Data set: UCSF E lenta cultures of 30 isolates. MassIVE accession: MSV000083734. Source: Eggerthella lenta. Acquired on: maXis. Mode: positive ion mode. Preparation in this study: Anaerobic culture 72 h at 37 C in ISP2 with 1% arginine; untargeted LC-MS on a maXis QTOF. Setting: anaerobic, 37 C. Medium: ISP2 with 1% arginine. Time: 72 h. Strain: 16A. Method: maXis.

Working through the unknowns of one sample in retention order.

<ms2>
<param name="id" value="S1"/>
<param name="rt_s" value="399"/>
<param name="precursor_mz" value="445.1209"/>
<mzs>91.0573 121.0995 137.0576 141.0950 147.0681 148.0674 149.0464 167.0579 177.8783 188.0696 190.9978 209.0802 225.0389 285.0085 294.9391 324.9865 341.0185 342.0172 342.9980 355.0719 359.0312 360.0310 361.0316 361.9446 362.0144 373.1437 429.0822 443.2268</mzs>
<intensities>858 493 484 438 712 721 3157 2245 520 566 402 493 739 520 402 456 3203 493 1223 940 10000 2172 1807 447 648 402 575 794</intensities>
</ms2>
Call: Best ion formula, uncertain: C20H26KN2O5S+. Some main peaks are unassigned, so the spectrum may be mixed.

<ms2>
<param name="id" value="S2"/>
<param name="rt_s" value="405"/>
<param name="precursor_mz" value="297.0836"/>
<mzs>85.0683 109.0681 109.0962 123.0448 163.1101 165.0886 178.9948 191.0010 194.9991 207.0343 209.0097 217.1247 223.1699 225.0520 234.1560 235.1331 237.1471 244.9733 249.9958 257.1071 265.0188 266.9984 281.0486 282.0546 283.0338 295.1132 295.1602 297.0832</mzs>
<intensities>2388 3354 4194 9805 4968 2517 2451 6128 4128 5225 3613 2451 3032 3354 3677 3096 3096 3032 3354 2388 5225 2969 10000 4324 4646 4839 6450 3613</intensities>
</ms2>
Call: Best ion formula, uncertain: C12H13F3N2NaO2+. A better scan would help confirm this. Some main peaks are unassigned, so the spectrum may be mixed.

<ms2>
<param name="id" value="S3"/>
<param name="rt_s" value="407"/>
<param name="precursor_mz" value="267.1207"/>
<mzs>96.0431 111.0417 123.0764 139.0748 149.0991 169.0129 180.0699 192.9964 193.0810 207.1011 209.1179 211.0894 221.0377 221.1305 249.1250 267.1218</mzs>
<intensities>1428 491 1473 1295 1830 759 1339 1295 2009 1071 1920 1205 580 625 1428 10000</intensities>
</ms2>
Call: Best ion formula, uncertain: C12H20NaO5+. The call may need more than this one scan.

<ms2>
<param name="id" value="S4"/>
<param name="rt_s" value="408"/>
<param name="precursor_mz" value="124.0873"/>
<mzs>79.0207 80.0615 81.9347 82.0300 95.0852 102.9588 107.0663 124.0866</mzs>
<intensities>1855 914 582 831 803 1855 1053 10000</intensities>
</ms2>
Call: Best ion formula, uncertain: C6H10N3+. A better scan would help confirm this.

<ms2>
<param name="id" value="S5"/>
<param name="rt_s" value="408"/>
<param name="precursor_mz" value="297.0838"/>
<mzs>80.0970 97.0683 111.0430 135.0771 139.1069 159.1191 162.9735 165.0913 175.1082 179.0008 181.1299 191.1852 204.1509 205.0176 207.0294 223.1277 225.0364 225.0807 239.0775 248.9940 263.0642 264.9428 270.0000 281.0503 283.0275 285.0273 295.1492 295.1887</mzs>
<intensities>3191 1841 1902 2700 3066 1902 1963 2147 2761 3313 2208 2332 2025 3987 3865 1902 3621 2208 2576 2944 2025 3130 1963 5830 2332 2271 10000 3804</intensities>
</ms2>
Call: Best ion formula, uncertain: C12H13F3N2NaO2+. A better scan would help confirm this. Some main peaks are unassigned, so the spectrum may be mixed.

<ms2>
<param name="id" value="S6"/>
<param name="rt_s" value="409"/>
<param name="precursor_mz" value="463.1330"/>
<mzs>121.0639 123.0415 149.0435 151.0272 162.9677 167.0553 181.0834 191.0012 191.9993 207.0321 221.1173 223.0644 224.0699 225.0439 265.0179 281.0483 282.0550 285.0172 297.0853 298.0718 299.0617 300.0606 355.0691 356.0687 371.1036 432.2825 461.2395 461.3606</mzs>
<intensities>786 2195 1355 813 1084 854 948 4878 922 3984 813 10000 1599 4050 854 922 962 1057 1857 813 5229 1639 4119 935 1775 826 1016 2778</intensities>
<assignment>"" "C5H6F3+" "C6H10FOS+" "" "C2H2F3O3S+" "" "" "" "" "" "" "" "" "" "" "" "" "" "" "" "" "" "C19H10F3N2O2+ loss of C4H12OS" "" "" "" "" ""</assignment>
</ms2>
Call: The ion is C23H22F3N2O3S+. A better scan would help confirm this.

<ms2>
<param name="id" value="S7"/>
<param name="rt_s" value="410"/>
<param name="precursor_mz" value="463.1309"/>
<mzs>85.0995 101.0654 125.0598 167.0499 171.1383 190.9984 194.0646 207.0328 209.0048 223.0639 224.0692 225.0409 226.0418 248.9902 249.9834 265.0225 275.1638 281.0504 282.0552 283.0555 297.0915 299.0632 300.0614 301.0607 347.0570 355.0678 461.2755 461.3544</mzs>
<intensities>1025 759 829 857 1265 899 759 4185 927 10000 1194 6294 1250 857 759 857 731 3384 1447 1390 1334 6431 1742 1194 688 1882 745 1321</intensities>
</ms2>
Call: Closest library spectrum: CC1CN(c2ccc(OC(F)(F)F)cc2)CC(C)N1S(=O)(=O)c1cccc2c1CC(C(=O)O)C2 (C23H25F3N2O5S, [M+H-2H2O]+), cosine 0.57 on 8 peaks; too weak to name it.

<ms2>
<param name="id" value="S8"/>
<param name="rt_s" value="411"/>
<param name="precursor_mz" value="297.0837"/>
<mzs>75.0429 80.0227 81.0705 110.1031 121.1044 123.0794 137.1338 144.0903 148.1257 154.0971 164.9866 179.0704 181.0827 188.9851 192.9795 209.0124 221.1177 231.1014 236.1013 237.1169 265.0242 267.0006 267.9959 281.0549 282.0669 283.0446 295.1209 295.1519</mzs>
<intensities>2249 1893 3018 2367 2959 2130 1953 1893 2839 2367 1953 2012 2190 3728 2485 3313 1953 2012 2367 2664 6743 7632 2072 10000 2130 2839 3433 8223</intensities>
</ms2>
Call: Best ion formula, uncertain: C12H13F3N2NaO2+. A better scan would help confirm this. Some main peaks are unassigned, so the spectrum may be mixed.

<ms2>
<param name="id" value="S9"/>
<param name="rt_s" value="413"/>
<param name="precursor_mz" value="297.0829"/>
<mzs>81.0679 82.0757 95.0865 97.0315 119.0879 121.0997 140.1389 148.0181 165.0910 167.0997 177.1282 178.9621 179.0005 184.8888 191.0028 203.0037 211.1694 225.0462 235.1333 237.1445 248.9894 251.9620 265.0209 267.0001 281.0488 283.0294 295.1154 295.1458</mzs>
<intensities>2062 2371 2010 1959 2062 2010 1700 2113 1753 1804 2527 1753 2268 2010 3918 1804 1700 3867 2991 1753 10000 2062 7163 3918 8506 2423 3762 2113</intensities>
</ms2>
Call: Best ion formula, uncertain: C12H13F3N2NaO2+. A better scan would help confirm this. Some main peaks are unassigned, so the spectrum may be mixed.

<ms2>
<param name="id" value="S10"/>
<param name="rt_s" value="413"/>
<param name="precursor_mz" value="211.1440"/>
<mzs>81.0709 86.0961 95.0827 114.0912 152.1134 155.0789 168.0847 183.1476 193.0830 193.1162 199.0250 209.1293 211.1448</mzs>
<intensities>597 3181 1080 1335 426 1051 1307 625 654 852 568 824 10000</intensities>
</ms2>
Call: Likely formula C11H18N2O2 ([M+H]+, ion C11H19N2O2+).

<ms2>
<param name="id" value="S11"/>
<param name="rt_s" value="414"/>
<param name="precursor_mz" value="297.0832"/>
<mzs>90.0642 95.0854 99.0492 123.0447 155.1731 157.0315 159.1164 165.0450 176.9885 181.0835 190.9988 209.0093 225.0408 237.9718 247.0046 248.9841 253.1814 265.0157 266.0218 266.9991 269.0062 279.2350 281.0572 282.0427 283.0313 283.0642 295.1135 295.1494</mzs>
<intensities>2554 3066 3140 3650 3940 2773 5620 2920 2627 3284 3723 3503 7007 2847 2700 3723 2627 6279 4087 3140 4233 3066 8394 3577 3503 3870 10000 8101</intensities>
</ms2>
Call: Best ion formula, uncertain: C12H13F3N2NaO2+. A better scan would help confirm this. Some main peaks are unassigned, so the spectrum may be mixed.

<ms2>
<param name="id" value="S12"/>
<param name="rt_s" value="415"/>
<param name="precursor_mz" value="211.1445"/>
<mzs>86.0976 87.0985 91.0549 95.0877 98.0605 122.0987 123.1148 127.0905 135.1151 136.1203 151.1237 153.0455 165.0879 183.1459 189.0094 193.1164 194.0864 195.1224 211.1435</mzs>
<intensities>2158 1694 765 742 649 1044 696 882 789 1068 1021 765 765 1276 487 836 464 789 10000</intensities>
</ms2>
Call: Likely formula C11H18N2O2 ([M+H]+, ion C11H19N2O2+).

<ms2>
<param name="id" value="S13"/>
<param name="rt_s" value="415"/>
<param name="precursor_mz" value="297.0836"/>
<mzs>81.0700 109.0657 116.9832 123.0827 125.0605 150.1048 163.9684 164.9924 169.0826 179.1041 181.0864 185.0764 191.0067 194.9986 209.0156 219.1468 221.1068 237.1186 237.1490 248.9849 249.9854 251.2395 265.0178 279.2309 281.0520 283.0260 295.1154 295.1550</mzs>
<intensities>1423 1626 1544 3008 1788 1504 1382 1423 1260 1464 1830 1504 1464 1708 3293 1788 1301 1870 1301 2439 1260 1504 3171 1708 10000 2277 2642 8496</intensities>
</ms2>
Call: Tentatively Fluzinamide, CNC(=O)N1CC(Oc2cccc(C(F)(F)F)c2)C1 (C12H13F3N2O2, [M+Na]+). Some main peaks are unassigned, so the spectrum may be mixed.

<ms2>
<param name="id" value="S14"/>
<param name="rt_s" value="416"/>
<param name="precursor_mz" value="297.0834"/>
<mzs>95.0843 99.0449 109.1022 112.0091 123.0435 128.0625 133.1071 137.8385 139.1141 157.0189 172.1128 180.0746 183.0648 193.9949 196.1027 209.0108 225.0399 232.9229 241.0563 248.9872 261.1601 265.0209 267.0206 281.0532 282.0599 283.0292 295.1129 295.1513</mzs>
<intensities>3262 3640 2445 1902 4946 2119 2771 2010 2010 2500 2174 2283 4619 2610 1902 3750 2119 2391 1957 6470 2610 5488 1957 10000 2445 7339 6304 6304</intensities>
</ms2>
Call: Best ion formula, uncertain: C12H13F3N2NaO2+. A better scan would help confirm this. Some main peaks are unassigned, so the spectrum may be mixed.

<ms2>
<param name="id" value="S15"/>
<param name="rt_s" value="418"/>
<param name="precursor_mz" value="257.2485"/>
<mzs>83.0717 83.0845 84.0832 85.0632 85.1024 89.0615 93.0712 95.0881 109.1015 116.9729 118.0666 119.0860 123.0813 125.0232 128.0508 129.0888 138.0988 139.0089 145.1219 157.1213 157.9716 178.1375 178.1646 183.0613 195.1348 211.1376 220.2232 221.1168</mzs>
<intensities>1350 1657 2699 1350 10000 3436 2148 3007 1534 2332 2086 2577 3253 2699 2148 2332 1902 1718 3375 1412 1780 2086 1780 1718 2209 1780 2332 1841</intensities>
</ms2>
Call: Low-mass fragments fit 85.1024 C6H13+.

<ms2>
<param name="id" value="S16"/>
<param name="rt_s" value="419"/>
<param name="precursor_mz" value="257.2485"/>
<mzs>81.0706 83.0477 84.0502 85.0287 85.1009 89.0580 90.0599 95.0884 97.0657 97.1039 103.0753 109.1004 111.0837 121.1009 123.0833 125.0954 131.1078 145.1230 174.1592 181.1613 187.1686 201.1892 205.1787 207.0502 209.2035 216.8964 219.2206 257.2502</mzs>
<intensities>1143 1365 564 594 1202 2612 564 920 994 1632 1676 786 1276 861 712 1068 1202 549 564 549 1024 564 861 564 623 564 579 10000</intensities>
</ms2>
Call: Low-mass fragments fit 145.1230 C8H17O2+, 131.1078 C7H15O2+, 85.1009 C6H13+.

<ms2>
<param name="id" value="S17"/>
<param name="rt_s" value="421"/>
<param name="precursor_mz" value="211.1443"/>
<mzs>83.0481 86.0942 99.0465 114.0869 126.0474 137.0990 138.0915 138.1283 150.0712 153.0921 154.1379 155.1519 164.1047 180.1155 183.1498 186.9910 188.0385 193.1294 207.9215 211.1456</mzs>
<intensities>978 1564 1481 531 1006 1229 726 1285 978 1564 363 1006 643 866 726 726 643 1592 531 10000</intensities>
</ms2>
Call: The ion is C11H19N2O2+.

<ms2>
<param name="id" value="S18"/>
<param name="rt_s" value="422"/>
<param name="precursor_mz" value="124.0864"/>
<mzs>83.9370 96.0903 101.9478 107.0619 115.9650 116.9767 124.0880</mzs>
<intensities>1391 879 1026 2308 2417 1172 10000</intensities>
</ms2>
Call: Likely inorganic or metal-containing ion.

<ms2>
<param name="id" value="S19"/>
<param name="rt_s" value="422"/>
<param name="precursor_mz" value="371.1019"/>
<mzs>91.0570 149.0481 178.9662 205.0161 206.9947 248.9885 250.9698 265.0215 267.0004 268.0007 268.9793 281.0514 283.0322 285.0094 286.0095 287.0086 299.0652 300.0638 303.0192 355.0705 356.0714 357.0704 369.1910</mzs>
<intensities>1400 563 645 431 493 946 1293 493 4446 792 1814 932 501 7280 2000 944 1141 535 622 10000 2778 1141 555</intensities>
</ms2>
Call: Likely siloxane background ion.
